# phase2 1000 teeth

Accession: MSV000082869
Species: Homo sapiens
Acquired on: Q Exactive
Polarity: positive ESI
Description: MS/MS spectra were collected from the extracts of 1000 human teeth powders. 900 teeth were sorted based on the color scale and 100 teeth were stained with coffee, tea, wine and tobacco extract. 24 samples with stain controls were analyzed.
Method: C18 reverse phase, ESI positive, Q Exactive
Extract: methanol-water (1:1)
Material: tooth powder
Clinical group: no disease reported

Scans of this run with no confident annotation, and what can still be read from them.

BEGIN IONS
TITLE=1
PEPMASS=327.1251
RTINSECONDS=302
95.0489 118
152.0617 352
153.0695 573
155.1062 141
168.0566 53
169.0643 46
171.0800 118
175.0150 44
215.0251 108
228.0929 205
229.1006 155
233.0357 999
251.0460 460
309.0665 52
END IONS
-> By mass alone: 155.1062 C9H15O2+, 95.0489 C6H7O+.

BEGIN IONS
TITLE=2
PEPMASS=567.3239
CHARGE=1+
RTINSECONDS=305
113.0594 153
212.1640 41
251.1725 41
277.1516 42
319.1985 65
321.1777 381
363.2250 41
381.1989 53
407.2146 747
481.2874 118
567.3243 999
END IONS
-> By mass alone: 113.0594 C6H9O2+. Formula candidates: C27H48N2NaO9+ (score 0.10, explains 98%).

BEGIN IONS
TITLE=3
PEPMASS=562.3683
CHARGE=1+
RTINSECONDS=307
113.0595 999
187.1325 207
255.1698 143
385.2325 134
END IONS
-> By mass alone: 113.0595 C6H9O2+. Formula candidates: C27H52N3O9+ (score 0.11, explains 100%).

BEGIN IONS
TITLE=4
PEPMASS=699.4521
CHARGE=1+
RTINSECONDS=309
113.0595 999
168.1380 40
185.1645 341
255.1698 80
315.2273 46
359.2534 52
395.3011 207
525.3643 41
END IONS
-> Tentative composition C35H63N4O10+.
Peak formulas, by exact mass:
  359.2534 C18H35N2O5+
  315.2273 C16H31N2O4+
  255.1698 C13H23N2O3+
  185.1645 C10H21N2O+
  168.1380 C10H18NO+
  113.0595 C6H9O2+

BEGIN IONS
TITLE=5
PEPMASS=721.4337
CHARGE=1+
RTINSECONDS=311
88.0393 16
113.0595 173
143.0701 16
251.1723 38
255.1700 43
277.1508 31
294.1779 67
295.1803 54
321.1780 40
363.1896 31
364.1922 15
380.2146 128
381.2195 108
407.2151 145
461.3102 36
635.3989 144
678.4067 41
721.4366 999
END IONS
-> By mass alone: 143.0701 C7H11O3+, 113.0595 C6H9O2+, 88.0393 C3H6NO2+.

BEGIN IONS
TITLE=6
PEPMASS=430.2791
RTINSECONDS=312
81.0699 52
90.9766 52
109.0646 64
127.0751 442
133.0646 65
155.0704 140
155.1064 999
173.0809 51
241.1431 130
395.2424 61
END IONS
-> Tentative composition C22H40NO7+.
Peak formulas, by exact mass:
  395.2424 C22H35O6+
  241.1431 C13H21O4+
  173.0809 C8H13O4+
  155.1064 C9H15O2+
  155.0704 C8H11O3+
  133.0646 C9H9O+
  127.0751 C7H11O2+
  109.0646 C7H9O+
  81.0699 C6H9+

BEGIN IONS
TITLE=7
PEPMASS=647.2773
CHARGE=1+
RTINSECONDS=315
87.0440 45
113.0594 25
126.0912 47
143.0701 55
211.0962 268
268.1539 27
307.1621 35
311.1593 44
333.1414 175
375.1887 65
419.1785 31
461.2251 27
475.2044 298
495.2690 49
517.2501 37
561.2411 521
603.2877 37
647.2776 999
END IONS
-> Tentative composition C30H44N2NaO12+. Class: Carboxylic acids and derivatives.
Peak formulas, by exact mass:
  647.2776 C30H44N2NaO12+ precursor
  603.2877 C29H44N2NaO10+
  517.2501 C25H38N2NaO8+
  475.2044 C22H32N2NaO8+
  461.2251 C22H34N2NaO7+
  419.1785 C19H28N2NaO7+
  375.1887 C18H28N2NaO5+
  333.1414 C15H22N2NaO5+
  311.1593 C15H23N2O5+
  307.1621 C14H24N2NaO4+
  268.1539 C14H22NO4+
  211.0962 C11H15O4+
  143.0701 C7H11O3+
  126.0912 C7H12NO+
  113.0594 C6H9O2+
  87.0440 C4H7O2+
Possible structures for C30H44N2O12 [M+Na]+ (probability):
  44% C=C(C)C(=O)OCC(COC(=O)C(=C)C)OC(=O)NCCCCCCNC(=O)OC(COC(=O)C(=C)C)COC(=O)C(=C)C
  56% something else

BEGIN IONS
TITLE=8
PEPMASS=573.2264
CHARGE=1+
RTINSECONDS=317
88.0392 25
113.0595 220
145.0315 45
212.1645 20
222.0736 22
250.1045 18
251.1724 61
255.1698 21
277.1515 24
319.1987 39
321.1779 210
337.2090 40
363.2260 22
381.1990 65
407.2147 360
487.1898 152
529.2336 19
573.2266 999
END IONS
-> By mass alone: 113.0595 C6H9O2+, 88.0392 C3H6NO2+.

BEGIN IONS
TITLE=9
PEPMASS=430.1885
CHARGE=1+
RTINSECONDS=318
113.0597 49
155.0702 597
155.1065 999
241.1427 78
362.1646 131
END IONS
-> By mass alone: 155.1065 C9H15O2+, 155.0702 C8H11O3+. Formula candidates: C23H29ClN3O3+ (score 0.33, explains 92%).

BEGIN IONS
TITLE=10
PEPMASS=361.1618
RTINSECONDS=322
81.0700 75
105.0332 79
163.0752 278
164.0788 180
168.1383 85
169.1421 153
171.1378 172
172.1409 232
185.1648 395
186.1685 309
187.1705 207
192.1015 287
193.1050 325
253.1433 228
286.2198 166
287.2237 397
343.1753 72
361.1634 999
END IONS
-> Tentative composition C18H26NaO6+. This ion alone may not settle the call. Some main peaks are unassigned, so the spectrum may be mixed.

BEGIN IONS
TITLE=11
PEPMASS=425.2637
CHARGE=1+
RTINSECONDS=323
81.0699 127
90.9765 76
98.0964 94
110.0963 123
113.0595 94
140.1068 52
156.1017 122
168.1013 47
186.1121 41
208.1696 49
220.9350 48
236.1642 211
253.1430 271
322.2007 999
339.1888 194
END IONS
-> Tentative composition C22H37N2O6+.
Peak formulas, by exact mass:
  322.2007 C18H28NO4+
  253.1430 C14H21O4+
  236.1642 C14H22NO2+
  208.1696 C13H22NO+
  186.1121 C9H16NO3+
  168.1013 C9H14NO2+
  156.1017 C8H14NO2+
  140.1068 C8H14NO+
  113.0595 C6H9O2+
  110.0963 C7H12N+
  98.0964 C6H12N+
  81.0699 C6H9+
Possible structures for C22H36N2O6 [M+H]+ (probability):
  46% COC1C(OC(=O)NC(C(N)=O)C(C)C)CCC2(CO2)C1C1(C)OC1CC=C(C)C
  54% something else

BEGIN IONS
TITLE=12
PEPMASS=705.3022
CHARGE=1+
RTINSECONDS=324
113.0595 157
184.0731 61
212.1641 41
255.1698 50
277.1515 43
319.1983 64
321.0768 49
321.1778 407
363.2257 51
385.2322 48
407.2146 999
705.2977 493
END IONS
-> By mass alone: 113.0595 C6H9O2+. Formula candidates: C39H49N2O6S2+ (score 0.30, explains 100%).

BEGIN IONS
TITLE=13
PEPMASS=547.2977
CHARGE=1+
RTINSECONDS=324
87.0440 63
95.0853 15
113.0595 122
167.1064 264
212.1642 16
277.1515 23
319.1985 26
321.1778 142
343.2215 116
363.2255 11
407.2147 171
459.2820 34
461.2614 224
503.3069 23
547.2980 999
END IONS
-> Tentative composition C27H44N2NaO8+.
Peak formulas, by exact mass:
  547.2980 C27H44N2NaO8+ precursor
  503.3069 C26H44N2NaO6+
  461.2614 C23H38N2NaO6+
  459.2820 C24H40N2NaO5+
  407.2147 C19H32N2NaO6+
  363.2255 C18H32N2NaO4+
  343.2215 C17H31N2O5+
  321.1778 C15H26N2NaO4+
  319.1985 C16H28N2NaO3+
  277.1515 C13H22N2NaO3+
  212.1642 C12H22NO2+
  167.1064 C10H15O2+
  113.0595 C6H9O2+
  95.0853 C7H11+
  87.0440 C4H7O2+

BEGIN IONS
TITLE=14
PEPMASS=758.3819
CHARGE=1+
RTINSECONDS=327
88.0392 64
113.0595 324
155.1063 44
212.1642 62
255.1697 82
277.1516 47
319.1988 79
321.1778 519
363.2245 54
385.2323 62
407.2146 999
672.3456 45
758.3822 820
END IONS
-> By mass alone: 113.0595 C6H9O2+, 88.0392 C3H6NO2+.

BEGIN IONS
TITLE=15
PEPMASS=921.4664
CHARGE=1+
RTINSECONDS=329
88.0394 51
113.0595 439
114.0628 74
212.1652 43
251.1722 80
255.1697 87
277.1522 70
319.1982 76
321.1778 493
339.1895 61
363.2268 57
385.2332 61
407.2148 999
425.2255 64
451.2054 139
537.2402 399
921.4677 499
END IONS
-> By mass alone: 113.0595 C6H9O2+, 88.0394 C3H6NO2+.
